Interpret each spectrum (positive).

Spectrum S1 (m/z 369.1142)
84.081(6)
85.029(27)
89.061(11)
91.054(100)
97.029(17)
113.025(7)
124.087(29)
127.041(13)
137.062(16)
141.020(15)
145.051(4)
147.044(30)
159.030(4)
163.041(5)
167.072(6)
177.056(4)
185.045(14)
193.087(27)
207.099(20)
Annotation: Fragments with one fitting formula: 124.087 C6H10N3+, 91.054 C7H7+, 85.029 C4H5O2+, 84.081 C5H10N+. Formula: undetermined. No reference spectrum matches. Eluted at 2.2 min.

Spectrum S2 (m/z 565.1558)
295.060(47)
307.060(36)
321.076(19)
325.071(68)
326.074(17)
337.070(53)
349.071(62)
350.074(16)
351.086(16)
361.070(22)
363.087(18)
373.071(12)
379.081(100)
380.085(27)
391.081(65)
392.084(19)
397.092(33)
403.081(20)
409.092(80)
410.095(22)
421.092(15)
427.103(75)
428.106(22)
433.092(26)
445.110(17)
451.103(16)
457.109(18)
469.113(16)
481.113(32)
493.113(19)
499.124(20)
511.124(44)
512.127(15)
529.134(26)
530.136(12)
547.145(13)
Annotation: Ion formula C26H29O14+; adduct and structure open. Class: Flavonoids. Confidence 1.00. Eluted at 2.2 min.
Fragment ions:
295.060 C17H11O5+
307.060 C18H11O5+
321.076 C19H13O5+
325.071 C18H13O6+
337.070 C19H13O6+
351.086 C20H15O6+
397.092 C21H17O8+ loss of C5H12O6
403.081 C23H15O7+ loss of C3H14O7
421.092 C23H17O8+ loss of C3H12O6
427.103 C22H19O9+ loss of C4H10O5
433.092 C24H17O8+ loss of C2H12O6
451.103 C24H19O9+ loss of C2H10O5
469.113 C24H21O10+ loss of C2H8O4
481.113 C25H21O10+ loss of CH8O4
493.113 C26H21O10+ loss of H8O4
499.124 C25H23O11+ loss of CH6O3
511.124 C26H23O11+ loss of 3 H2O
529.134 C26H25O12+ loss of 2 H2O
547.145 C26H27O13+ loss of H2O

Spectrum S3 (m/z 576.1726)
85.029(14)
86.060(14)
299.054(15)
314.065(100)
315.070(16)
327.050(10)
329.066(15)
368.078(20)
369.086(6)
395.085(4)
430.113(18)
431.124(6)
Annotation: Tentative composition C27H30NO13+. This scan alone may not settle the call. Confidence 0.55. Eluted at 2.3 min.
Fragment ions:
85.029 C4H5O2+
86.060 C4H8NO+
299.054 C16H11O6+
314.065 C16H12NO6+
327.050 C17H11O7+
329.066 C17H13O7+
368.078 C19H14NO7+
430.113 C21H20NO9+ loss of C6H10O4

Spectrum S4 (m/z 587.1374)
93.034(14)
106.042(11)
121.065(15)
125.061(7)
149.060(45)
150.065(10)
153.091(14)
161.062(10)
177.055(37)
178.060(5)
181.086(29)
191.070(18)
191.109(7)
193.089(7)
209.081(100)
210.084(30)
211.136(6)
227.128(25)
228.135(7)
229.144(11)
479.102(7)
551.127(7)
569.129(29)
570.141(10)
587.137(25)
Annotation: Likely formula C26H28O14 ([M+Na]+, ion C26H28NaO14+). Confidence 0.74. Eluted at 2.3 min.
Fragment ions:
93.034 C6H5O+
106.042 C7H6O+•
121.065 C8H9O+
149.060 C9H9O2+
153.091 C9H13O2+
177.055 C10H9O3+
181.086 C10H13O3+
191.070 C11H11O3+
209.081 C11H13O4+
227.128 C12H19O4+
229.144 C12H21O4+
569.129 C26H26NaO13+ loss of H2O
587.137 C26H28NaO14+ precursor

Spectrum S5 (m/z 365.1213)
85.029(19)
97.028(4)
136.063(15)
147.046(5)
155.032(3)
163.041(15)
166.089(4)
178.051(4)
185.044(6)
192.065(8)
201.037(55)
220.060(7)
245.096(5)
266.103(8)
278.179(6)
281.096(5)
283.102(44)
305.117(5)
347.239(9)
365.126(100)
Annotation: Tentative composition C16H22NaO8+. Eluted at 2.3 min.

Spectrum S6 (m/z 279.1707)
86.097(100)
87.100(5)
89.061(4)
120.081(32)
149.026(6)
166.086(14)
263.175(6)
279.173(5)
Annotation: [M+H]+ of C15H22N2O3; a weak lead is H-Leu-Phe-OH, CC(C)CC(N)C(=O)NC(Cc1ccccc1)C(=O)O or something close to it. Confidence 0.51. Eluted at 2.3 min.
Candidates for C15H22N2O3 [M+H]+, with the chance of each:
H-Leu-Phe-OH, CC(C)CC(N)C(=O)NC(Cc1ccccc1)C(=O)O 51%
H-Ile-Phe, CCC(C)C(N)C(=O)NC(Cc1ccccc1)C(=O)O 6%
other 43%
Fragment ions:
86.097 C5H12N+ loss of C10H11NO3
120.081 C8H10N+ loss of C7H13NO3
166.086 C9H12NO2+ loss of C6H11NO
279.173 C15H23N2O3+ precursor

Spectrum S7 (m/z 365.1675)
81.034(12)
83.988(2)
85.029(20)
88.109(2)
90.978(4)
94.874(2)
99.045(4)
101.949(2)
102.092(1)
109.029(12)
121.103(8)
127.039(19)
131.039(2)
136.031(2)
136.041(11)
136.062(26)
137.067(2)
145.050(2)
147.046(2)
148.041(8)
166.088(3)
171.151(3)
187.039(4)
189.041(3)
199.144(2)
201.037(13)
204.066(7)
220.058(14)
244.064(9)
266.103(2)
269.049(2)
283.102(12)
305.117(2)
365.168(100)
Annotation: Fragments with one fitting formula: 136.062 C5H6N5+, 127.039 C6H7O3+, 109.029 C6H5O2+, 99.045 C5H7O2+, 85.029 C4H5O2+. Formula: undetermined. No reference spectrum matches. Eluted at 2.3 min.

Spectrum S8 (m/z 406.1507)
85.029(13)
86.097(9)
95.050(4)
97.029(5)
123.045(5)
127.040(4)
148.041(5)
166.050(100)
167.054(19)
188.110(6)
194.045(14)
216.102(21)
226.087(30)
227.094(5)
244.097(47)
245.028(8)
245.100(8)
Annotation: Tentative composition C20H24NO8+. This scan alone may not settle the call. Confidence 0.67. Eluted at 2.3 min.
Fragment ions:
85.029 C4H5O2+
86.097 C5H12N+
95.050 C6H7O+
97.029 C5H5O2+
166.050 C8H8NO3+
194.045 C9H8NO4+
216.102 C13H14NO2+ loss of C7H10O6
226.087 C14H12NO2+ loss of C6H12O6
244.097 C14H14NO3+ loss of C6H10O5

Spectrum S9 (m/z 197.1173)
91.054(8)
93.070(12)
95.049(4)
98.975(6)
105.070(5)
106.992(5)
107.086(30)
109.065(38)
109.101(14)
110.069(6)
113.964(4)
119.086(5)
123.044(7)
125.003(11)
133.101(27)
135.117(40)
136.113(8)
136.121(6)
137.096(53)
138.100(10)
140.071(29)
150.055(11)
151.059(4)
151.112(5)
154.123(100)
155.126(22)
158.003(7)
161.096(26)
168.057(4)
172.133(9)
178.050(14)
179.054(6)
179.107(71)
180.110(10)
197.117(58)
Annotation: Likely formula C11H16O3 ([M+H]+, ion C11H17O3+). Confidence 0.84. Eluted at 2.3 min.
Candidates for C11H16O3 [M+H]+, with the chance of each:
Loliolide, CC1(C)CC(O)CC2(C)OC(=O)C=C12 36%
3-Oxo-2(R)-(2Z)2-penten-1(R)-yl-cyclopentaneacetic acid, CC=CCC1CC(=O)CC1CC(=O)O 3%
other 61%
Fragment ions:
91.054 C7H7+ loss of C4H10O3
93.070 C7H9+ loss of C4H8O3
95.049 C6H7O+ loss of C5H10O2
105.070 C8H9+ loss of C3H8O3
107.086 C8H11+ loss of C3H6O3
109.065 C7H9O+ loss of C4H8O2
109.101 C8H13+ loss of C3H4O3
119.086 C9H11+ loss of C2H6O3
123.044 C7H7O2+ loss of C4H10O
133.101 C10H13+ loss of CH2O2 + H2O
135.117 C10H15+ loss of CH2O3
137.096 C9H13O+ loss of C2H4O2
151.112 C10H15O+ loss of CH2O2
161.096 C11H13O+ loss of 2 H2O
179.107 C11H15O2+ loss of H2O
197.117 C11H17O3+ precursor

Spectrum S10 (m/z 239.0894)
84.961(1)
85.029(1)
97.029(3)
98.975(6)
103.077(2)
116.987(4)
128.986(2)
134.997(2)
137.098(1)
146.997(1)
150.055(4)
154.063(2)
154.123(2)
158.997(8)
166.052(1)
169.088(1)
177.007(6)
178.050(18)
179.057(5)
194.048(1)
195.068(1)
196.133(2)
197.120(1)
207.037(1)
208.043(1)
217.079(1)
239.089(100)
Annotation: Ion formula C10H16NaO5+; adduct and structure open. This ion alone may not settle the call. Eluted at 2.3 min.

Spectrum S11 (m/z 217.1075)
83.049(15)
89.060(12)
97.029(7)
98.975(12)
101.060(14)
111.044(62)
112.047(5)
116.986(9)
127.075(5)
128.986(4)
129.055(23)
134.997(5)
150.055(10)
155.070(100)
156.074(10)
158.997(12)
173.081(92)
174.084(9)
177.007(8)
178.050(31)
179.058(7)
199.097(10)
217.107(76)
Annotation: Tentatively Lactone G (AA-DEG), O=C1CCCCC(=O)OCCOCCO1 (C10H16O5, [M+H]+). Confidence 0.61. Eluted at 2.3 min.
Candidates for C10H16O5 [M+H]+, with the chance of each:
Lactone G (AA-DEG), O=C1CCCCC(=O)OCCOCCO1 61%
other 39%
Fragment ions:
83.049 C5H7O+ loss of C5H10O4
89.060 C4H9O2+ loss of C6H8O3
97.029 C5H5O2+ loss of C5H12O3
101.060 C5H9O2+ loss of C5H8O3
111.044 C6H7O2+ loss of C4H10O3
127.075 C7H11O2+ loss of C3H6O3
129.055 C6H9O3+ loss of C4H8O2
155.070 C8H11O3+ loss of C2H6O2
173.081 C8H13O4+ loss of C2H4O
199.097 C10H15O4+ loss of H2O
217.107 C10H17O5+ precursor

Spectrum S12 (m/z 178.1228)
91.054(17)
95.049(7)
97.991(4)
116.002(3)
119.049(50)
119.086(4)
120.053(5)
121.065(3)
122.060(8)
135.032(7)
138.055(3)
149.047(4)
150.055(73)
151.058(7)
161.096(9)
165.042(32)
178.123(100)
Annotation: Likely formula C11H15NO ([M+H]+, ion C11H16NO+). Eluted at 2.3 min.

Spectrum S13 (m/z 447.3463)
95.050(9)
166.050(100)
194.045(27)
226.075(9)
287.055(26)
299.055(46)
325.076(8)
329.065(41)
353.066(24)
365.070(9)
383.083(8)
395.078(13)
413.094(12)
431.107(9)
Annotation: Tentative composition C28H47O4+. This scan alone may not settle the call. Some main peaks are unassigned, so the spectrum may be mixed. Eluted at 2.4 min.

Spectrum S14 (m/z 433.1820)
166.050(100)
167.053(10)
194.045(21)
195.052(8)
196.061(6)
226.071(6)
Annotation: Likely formula C18H25NO10 ([M+NH4]+, ion C18H29N2O10+). This scan alone may not settle the call. Confidence 0.76. Eluted at 2.4 min.
Fragment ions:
166.050 C8H8NO3+
194.045 C9H8NO4+
196.061 C9H10NO4+
226.071 C10H12NO5+

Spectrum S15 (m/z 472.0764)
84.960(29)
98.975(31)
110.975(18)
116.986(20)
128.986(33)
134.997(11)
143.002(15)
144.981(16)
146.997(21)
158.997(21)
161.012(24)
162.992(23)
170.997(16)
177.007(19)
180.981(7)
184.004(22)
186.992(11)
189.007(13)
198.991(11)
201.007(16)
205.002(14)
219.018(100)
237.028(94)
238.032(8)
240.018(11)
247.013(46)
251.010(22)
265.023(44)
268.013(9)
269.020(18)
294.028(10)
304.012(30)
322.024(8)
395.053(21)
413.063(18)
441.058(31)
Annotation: Reads as metal adduct ion. Confidence 0.78. Eluted at 2.4 min.

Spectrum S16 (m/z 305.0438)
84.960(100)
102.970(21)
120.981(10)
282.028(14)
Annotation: Reads as inorganic or metal-containing ion. Confidence 0.80. Eluted at 2.4 min.

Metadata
Sample origin: Zea mays with Bacillus subtilis
Mass spectrometer: Q-Exactive
Preparation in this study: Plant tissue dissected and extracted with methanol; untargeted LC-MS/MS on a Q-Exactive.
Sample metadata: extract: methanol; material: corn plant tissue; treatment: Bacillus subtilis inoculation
Study: Corn-Bacillus Interaction V
Tags: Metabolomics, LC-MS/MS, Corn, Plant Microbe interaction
